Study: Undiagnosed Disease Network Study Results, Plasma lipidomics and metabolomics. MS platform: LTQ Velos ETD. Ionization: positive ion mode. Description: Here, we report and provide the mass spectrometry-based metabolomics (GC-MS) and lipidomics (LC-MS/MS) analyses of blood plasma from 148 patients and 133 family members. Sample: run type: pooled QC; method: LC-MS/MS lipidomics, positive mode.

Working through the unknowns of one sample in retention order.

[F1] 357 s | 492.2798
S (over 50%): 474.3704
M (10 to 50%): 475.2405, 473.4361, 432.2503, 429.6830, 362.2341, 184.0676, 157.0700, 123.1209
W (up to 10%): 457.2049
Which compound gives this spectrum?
The ion is C23H42NO10+. A better scan would help confirm this.

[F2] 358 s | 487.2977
S (over 50%): 375.1724 [C21H28O4P+]
M (10 to 50%): 431.2352 [C25H36O4P+ (C4H8 lost)], 319.1099 [C17H20O4P+]
What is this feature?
[M+H]+ of C29H43O4P; best candidate, uncertain: CC(C)(C)c1cc2c(c(C(C)(C)C)c1)OP(=O)(O)Oc1c(cc(C(C)(C)C)cc1C(C)(C)C)C2. Class: Organic phosphoric acids and derivatives. Estimated probability 0.54.
Chance of each structure for C29H43O4P [M+H]+: CC(C)(C)c1cc2c(c(C(C)(C)C)c1)OP(=O)(O)Oc1c(cc(C(C)(C)C)cc1C(C)(C)C)C2: 0.54; CC(C)(C)c1ccc2c(C(C)(C)C)c1Cc1c(C(C)(C)C)ccc(c1C(C)(C)C)OP(=O)(O)O2: 0.04; COP1(=O)Oc2c(cc(C(C)(C)C)cc2C(C)(C)C)-c2cc(C(C)(C)C)cc(C(C)(C)C)c2O1: 0.04; CC(C)(C)c1cc2c(c(C(C)(C)C)c1)Cc1c(cc(C(C)(C)C)cc1C(C)(C)C)OP(=O)(O)O2: 0.04; none of these: 0.34

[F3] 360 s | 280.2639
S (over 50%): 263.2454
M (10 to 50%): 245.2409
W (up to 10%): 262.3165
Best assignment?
The ion is C18H34NO+. A better scan would help confirm this. Some main peaks are unassigned, so the spectrum may be mixed.
